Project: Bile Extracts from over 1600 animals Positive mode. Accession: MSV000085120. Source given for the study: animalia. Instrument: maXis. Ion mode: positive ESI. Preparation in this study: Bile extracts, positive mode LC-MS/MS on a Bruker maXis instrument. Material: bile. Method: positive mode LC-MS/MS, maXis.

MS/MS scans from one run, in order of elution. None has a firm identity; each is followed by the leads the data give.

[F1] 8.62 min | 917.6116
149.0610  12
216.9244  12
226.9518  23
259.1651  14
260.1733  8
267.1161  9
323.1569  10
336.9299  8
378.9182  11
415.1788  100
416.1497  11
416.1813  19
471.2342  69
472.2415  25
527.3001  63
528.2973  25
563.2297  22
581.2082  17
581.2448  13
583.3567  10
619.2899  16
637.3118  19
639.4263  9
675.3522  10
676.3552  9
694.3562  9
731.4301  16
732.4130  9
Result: Ion formula probably C56H85O10+. This scan alone may not settle the call.

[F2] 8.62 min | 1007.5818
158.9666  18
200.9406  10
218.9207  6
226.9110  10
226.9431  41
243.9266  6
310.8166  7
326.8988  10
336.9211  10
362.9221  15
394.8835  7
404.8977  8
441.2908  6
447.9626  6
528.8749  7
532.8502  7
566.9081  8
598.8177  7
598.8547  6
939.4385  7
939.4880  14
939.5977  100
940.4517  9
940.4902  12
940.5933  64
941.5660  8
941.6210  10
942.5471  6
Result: Ion formula probably C52H89NaO15P+. This ion alone may not settle the call.

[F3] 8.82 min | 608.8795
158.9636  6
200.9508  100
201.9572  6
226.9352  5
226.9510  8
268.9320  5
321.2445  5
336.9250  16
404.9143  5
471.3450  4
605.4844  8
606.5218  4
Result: Reads as inorganic or metal-containing ion. Confidence 0.80.

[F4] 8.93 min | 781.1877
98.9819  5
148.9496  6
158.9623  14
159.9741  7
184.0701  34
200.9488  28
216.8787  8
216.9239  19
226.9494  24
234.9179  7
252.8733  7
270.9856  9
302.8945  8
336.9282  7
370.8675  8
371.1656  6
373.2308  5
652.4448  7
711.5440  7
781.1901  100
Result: Reads as siloxane background ion. This scan alone may not settle the call. Confidence 0.93.

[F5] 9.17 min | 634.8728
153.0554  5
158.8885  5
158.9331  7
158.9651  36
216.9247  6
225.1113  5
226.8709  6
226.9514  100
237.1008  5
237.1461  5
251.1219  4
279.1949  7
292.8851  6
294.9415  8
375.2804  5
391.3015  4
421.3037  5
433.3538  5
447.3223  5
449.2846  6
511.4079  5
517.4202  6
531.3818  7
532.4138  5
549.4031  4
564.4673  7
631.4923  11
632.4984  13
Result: Reads as inorganic or metal-containing ion. This scan alone may not settle the call. Confidence 0.78.

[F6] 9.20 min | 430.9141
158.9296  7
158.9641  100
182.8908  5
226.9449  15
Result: Reads as inorganic or metal-containing ion. Confidence 0.80.

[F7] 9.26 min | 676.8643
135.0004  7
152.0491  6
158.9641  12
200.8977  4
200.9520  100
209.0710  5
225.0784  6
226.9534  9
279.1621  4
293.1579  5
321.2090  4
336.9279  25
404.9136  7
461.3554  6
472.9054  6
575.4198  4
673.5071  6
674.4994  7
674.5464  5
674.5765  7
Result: Reads as inorganic or metal-containing ion. This scan alone may not settle the call. Confidence 0.78.

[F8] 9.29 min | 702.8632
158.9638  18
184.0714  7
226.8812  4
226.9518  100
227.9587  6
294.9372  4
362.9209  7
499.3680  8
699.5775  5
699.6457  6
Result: Likely salt cluster ion: C7H14O21P2Na9+. This scan alone may not settle the call. Confidence 0.80.

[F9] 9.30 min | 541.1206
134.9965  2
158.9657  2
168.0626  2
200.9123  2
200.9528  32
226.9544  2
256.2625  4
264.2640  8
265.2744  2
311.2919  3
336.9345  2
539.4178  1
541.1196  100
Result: Reads as siloxane background ion. This scan alone may not settle the call. Confidence 0.93.

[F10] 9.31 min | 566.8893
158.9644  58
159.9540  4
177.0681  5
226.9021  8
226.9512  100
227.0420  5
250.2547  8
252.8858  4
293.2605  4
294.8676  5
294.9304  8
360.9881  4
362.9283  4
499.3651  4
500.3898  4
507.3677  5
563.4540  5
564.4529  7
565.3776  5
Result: Reads as inorganic or metal-containing ion. Confidence 0.80.

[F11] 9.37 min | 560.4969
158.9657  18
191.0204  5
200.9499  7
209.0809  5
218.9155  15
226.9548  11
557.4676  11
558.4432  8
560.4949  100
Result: Reads as inorganic or metal-containing ion. This scan alone may not settle the call. Confidence 0.69.

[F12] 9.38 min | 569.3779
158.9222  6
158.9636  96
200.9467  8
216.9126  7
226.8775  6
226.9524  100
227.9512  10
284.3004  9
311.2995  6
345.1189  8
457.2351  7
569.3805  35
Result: Ion formula probably C33H54NaO6+. This ion alone may not settle the call. Some main peaks are unassigned, so the spectrum may be mixed.

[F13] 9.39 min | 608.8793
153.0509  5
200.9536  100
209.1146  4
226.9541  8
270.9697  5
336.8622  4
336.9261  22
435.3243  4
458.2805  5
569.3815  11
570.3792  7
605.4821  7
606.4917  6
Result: Reads as inorganic or metal-containing ion. Confidence 0.80.

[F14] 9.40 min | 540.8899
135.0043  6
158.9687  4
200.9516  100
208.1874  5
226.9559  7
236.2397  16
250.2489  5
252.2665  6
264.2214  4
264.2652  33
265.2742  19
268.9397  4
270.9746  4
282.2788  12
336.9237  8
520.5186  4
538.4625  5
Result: Reads as inorganic or metal-containing ion. This scan alone may not settle the call. Confidence 0.75.

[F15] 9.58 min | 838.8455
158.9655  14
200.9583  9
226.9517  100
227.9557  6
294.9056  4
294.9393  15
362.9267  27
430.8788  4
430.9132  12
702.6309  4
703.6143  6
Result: Likely salt cluster ion: C12H8O20F6Na11+. Confidence 0.89.

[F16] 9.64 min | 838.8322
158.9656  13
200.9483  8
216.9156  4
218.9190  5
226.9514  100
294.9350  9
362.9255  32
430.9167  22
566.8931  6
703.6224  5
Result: Likely salt cluster ion: C12H12O24Na13+. Confidence 0.71.

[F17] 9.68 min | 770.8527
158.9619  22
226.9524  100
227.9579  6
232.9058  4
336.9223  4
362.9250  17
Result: Likely salt cluster ion: C11H7O18F6Na10+. Confidence 0.90.

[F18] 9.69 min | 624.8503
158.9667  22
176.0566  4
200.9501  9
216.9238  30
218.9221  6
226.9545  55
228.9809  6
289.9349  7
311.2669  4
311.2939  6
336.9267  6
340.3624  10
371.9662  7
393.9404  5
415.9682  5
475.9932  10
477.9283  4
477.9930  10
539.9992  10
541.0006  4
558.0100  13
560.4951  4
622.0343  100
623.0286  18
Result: Reads as inorganic or metal-containing ion. This scan alone may not settle the call. Confidence 0.56.

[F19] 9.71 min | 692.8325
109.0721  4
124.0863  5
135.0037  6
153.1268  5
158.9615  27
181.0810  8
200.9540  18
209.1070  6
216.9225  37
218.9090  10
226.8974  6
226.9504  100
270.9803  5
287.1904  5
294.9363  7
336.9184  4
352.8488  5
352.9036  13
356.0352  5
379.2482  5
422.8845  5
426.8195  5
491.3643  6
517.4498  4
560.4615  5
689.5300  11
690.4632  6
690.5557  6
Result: Reads as inorganic or metal-containing ion. This scan alone may not settle the call. Confidence 0.78.
